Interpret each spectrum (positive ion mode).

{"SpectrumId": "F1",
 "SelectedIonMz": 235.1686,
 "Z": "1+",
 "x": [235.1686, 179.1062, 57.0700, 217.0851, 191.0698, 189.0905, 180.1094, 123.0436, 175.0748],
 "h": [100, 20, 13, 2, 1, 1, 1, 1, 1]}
Neutral losses: C4H8 to 179.1062. Likely 3,5-Ditert-butyl-4-hydroxybenzaldehyde, CC(C)(C)c1cc(C=O)cc(C(C)(C)C)c1O (C15H22O2, [M+H]+). tR 6.7 min.
Candidates for C15H22O2 [M+H]+, with the chance of each: 3,5-Ditert-butyl-4-hydroxybenzaldehyde, CC(C)(C)c1cc(C=O)cc(C(C)(C)C)c1O 0.88; 3,5-Di-tert-butylsalicylaldehyde, CC(C)(C)c1cc(C=O)c(O)c(C(C)(C)C)c1 0.06; other 0.06

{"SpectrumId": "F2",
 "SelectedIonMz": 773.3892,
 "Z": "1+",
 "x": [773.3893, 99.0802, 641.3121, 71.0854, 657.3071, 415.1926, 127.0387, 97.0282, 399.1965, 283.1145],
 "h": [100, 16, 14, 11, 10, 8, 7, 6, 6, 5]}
Fragments with one fitting formula: 127.0387 C6H7O3+, 99.0802 C6H11O+, 97.0282 C5H5O2+, 71.0854 C5H11+. No formula scored well. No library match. tR 6.7 min.

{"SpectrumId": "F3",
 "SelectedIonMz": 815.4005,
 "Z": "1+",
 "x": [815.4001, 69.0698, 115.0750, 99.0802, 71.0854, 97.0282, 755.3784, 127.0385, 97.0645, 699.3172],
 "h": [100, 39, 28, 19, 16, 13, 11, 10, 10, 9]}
Neutral losses: C2H4O2 to 755.3784. Likely formula C38H64O17 ([M+Na]+, ion C38H64NaO17+). This ion alone may not settle the call. tR 6.7 min.

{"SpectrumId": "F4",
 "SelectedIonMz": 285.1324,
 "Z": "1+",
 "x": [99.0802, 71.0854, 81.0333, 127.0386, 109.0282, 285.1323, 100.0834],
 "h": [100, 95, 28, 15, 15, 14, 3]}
Best ion formula, uncertain: C14H21O6+. tR 6.7 min.
Candidates for C14H20O6 [M+H]+, with the chance of each: CC(=O)OC1COC2C1OC1OC3(CCCCC3)OC12 0.13; other 0.87

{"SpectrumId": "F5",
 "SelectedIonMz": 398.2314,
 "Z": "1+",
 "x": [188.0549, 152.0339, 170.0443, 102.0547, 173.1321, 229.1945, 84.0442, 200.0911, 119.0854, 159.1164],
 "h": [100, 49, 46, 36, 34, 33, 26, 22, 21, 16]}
Likely formula C24H31NO4 ([M+H]+, ion C24H32NO4+). tR 6.7 min.
Candidates for C24H31NO4 [M+H]+, with the chance of each: Altercrasin E, CC=CC1C=C2C=CC3CC(C)CCC3C2(C)C(=O)C12C(=O)NC(C(C)O)C2=O 0.15; CC=CC=CC1C=CC2CC(C)C=CC2C1(C)C(O)=C1C(=O)NC(C(C)O)C1=O (in silico) 0.10; other 0.75

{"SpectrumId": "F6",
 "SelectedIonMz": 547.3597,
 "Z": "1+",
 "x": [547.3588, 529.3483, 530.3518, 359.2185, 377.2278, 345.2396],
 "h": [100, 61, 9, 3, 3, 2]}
Neutral losses: H2O to 529.3483. Best ion formula, uncertain: C30H52NaO7+. tR 6.8 min.

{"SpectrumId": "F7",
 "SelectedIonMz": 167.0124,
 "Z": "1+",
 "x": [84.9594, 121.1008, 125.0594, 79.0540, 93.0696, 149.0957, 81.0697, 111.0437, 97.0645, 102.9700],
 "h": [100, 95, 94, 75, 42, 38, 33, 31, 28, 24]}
Best ion formula, uncertain: C11H3O2+. May be an in-source fragment. Some main peaks are unassigned, so the spectrum may be mixed. tR 6.9 min.

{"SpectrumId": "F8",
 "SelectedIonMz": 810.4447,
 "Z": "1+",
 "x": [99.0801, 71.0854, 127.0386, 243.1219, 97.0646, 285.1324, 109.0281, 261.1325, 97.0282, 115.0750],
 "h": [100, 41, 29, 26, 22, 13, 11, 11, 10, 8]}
Likely formula C38H64O17 ([M+NH4]+, ion C38H68NO17+). Class: Saccharolipids. tR 6.9 min.

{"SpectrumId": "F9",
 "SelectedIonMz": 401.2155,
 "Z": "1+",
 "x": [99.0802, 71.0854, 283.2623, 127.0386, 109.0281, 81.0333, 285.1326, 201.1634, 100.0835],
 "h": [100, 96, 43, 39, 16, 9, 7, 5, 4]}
Likely formula C20H32O8 ([M+H]+, ion C20H33O8+). tR 6.9 min.

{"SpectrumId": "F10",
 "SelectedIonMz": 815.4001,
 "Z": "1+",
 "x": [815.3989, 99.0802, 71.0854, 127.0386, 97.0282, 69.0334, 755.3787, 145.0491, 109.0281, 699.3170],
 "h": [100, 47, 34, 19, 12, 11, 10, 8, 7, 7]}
Neutral losses: C2H4O2 to 755.3787. Likely formula C38H64O17 ([M+Na]+, ion C38H64NaO17+). This ion alone may not settle the call. tR 7.0 min.

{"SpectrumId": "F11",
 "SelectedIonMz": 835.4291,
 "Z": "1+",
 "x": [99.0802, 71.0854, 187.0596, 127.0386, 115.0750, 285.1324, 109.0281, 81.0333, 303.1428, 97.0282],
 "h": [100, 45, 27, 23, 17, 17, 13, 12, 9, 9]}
Best ion formula, uncertain: C40H67O18+. tR 7.0 min.

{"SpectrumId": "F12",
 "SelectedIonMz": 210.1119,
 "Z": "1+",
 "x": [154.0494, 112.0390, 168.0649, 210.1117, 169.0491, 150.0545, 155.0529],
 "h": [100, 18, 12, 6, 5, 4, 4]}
Neutral losses: C3H6 to 168.0649, C4H8 to 154.0494. Likely formula C11H15NO3 ([M+H]+, ion C11H16NO3+). tR 7.0 min.

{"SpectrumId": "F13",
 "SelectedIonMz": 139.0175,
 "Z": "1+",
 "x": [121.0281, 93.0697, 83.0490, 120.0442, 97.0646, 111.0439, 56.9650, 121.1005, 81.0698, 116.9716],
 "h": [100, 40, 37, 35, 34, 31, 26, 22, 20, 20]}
No formula scored well. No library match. tR 7.0 min.

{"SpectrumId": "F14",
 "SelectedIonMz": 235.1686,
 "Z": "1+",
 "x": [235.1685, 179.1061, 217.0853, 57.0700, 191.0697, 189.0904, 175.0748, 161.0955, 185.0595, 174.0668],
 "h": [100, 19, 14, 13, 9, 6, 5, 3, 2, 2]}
Neutral losses: C4H8 to 179.1061. Likely formula C15H22O2 ([M+H]+, ion C15H23O2+). tR 7.0 min.

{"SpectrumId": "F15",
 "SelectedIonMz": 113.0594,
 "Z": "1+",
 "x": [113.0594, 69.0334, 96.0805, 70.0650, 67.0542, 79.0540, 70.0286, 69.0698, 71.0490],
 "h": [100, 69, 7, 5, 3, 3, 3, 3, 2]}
[M+H-H2O]+ of C6H10O3; best candidate, uncertain: (Hydroxyethyl)methacrylate, C=C(C)C(=O)OCCO. tR 7.1 min.
Candidates for C6H10O3 [M+H-H2O]+, with the chance of each: (Hydroxyethyl)methacrylate, C=C(C)C(=O)OCCO 0.67; other 0.33

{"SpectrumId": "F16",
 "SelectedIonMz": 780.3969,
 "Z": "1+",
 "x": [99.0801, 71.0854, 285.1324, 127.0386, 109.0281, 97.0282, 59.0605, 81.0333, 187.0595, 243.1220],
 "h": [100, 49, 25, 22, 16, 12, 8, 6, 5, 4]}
Best ion formula, uncertain: C36H62NO17+. tR 7.1 min.

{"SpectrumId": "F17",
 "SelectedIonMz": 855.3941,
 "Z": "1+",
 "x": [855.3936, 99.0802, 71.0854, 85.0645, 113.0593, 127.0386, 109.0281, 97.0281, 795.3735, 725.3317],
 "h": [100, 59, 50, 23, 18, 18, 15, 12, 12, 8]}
Neutral losses: C2H4O2 to 795.3735. Best ion formula, uncertain: C40H64NaO18+. This ion alone may not settle the call. tR 7.2 min.

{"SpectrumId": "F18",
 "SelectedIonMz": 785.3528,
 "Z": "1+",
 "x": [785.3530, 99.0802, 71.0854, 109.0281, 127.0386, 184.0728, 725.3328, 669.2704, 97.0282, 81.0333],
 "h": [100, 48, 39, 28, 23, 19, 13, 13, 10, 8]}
Neutral losses: C2H4O2 to 725.3328. Fragments with one fitting formula: 127.0386 C6H7O3+, 109.0281 C6H5O2+, 99.0802 C6H11O+, 97.0282 C5H5O2+, 81.0333 C5H5O+, 71.0854 C5H11+. No formula scored well. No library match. tR 7.2 min.

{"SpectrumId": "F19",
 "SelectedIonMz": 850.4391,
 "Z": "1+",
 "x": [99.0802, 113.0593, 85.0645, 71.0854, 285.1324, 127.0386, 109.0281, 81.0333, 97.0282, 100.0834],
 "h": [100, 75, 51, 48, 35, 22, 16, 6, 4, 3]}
Best ion formula, uncertain: C40H68NO18+. This ion alone may not settle the call. tR 7.2 min.

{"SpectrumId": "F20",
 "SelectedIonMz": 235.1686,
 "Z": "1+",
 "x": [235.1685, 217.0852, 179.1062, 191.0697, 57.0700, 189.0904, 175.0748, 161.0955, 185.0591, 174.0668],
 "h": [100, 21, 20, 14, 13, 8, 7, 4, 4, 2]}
Neutral losses: C4H8 to 179.1062. Likely formula C15H22O2 ([M+H]+, ion C15H23O2+). tR 7.2 min.

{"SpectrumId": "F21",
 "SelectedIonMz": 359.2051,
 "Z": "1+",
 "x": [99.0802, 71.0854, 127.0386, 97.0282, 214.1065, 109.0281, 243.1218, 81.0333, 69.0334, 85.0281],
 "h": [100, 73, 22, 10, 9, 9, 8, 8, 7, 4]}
Ion formula C18H31O7+; adduct and structure open. A better scan would help confirm this. tR 7.3 min.

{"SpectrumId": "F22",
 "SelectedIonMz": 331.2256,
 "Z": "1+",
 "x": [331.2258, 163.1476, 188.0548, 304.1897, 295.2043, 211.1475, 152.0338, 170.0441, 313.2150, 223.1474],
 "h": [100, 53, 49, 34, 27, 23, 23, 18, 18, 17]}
Neutral losses: H2O to 313.2150, 2 H2O to 295.2043. Likely formula C21H30O3 ([M+H]+, ion C21H31O3+). tR 7.4 min.

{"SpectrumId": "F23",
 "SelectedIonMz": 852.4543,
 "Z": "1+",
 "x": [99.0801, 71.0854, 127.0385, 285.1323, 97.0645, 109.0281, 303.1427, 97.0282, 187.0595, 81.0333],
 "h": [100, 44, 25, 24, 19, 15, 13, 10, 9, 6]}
Fragments with one fitting formula: 127.0385 C6H7O3+, 109.0281 C6H5O2+, 99.0801 C6H11O+, 97.0645 C6H9O+, 97.0282 C5H5O2+, 81.0333 C5H5O+, 71.0854 C5H11+. No formula scored well. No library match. tR 7.4 min.

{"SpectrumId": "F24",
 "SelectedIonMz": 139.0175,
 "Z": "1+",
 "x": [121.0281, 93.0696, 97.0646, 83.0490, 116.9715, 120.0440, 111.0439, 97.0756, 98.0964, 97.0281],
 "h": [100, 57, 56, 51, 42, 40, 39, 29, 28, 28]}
No formula scored well. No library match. tR 7.4 min.

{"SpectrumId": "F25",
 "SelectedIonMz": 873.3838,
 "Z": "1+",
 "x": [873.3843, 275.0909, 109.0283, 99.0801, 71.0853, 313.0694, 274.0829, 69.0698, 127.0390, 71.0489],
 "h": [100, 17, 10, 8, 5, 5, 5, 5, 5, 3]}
Fragments with one fitting formula: 127.0390 C6H7O3+, 109.0283 C6H5O2+, 99.0801 C6H11O+, 71.0853 C5H11+, 71.0489 C4H7O+, 69.0698 C5H9+. No formula scored well. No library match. tR 7.4 min.

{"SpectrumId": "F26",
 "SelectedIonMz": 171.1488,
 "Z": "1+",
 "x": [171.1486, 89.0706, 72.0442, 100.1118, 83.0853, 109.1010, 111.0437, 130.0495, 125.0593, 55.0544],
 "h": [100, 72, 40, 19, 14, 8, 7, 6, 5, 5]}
[M+H]+ of C9H18N2O; best candidate, uncertain: 3-Cyclohexyl-1,1-dimethylurea, CN(C)C(=O)NC1CCCCC1. tR 7.4 min.
Candidates for C9H18N2O [M+H]+, with the chance of each: 3-Cyclohexyl-1,1-dimethylurea, CN(C)C(=O)NC1CCCCC1 0.60; other 0.40

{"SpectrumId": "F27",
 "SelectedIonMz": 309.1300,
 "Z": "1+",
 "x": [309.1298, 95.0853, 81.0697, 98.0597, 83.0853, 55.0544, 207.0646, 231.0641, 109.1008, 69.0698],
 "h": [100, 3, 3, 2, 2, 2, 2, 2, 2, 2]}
Best ion formula, uncertain: C14H22NaO6+. A better scan would help confirm this. tR 7.4 min.

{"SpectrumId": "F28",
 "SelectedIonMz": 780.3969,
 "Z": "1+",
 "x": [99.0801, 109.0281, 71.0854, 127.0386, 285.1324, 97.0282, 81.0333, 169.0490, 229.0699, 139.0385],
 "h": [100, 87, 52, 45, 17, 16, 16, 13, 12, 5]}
Best ion formula, uncertain: C36H62NO17+. tR 7.4 min.

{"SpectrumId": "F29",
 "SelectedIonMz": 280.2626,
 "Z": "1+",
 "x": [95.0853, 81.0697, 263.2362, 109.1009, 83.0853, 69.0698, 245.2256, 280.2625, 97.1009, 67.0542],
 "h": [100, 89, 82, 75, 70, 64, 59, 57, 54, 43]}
Neutral losses: NH3 to 263.2362, H2O + NH3 to 245.2256. A weak lead: FA 18:2 amide, C18H33NO, [M+H]+. tR 7.5 min.

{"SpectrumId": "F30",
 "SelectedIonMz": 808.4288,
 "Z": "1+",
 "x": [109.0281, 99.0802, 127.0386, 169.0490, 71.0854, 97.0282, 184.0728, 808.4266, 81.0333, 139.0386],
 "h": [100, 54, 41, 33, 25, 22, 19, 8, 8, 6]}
Likely formula C38H62O17 ([M+NH4]+, ion C38H66NO17+). A better scan would help confirm this. tR 7.5 min.

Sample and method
Organism or sample type: Alternaria
MS platform: Q Exactive
Sample: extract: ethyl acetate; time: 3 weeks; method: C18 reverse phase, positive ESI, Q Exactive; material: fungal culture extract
Study: Chemical and Genetic Fungal Diversity
Keywords: LCMS, ALTERNARIA
Repository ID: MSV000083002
